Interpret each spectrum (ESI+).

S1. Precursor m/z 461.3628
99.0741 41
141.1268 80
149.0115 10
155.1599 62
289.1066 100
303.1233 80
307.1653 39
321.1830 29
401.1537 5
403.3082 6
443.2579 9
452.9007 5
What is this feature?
The ion is C29H49O4+. A better scan would help confirm this. Much of the strong signal is not assigned to this ion. Eluted at 27.5 min.

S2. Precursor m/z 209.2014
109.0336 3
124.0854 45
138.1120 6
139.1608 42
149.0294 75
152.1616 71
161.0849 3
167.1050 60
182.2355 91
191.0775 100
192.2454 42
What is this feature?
The ion is C13H25N2+. A better scan would help confirm this. Much of the strong signal is not assigned to this ion. Eluted at 27.5 min.

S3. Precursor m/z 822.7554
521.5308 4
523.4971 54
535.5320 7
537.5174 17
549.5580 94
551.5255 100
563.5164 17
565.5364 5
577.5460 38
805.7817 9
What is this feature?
The ion is C51H100NO6+. Class: Glycerolipids. A better scan would help confirm this. Estimated probability 0.93. Eluted at 27.6 min.

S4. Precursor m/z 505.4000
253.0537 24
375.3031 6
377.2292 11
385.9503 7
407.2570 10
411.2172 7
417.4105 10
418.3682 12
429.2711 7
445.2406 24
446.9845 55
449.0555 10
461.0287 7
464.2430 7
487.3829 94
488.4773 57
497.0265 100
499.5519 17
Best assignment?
Tentative composition C30H53N2O4+. A better scan would help confirm this. Eluted at 27.7 min.

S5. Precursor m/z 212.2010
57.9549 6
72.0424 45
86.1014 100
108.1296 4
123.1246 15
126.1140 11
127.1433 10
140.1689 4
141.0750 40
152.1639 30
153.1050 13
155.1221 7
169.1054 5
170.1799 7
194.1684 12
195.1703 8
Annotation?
Tentative composition C13H26NO+. Much of the strong signal is not assigned to this ion. Eluted at 27.7 min.

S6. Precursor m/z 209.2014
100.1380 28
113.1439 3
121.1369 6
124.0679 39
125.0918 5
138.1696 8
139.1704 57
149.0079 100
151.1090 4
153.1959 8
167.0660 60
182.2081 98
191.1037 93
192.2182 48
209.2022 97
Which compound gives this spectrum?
The ion is C13H25N2+. A better scan would help confirm this. Eluted at 27.9 min.

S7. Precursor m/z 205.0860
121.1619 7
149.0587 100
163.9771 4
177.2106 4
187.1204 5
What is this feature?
The ion is C12H13O3+. A better scan would help confirm this. Eluted at 28.0 min.

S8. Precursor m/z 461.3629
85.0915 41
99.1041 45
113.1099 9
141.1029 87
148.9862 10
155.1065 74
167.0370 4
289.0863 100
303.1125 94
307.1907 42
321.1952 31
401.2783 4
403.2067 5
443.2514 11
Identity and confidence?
Tentative composition C29H49O4+. Another ion of the same compound would help confirm this. Much of the strong signal is not assigned to this ion. Eluted at 28.0 min.

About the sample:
Organism: Homo sapiens
Acquired on: LTQ Velos ETD
Method: lipidomics LC-MS/MS positive mode
Clinical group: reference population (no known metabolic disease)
Material: cerebrospinal fluid
Data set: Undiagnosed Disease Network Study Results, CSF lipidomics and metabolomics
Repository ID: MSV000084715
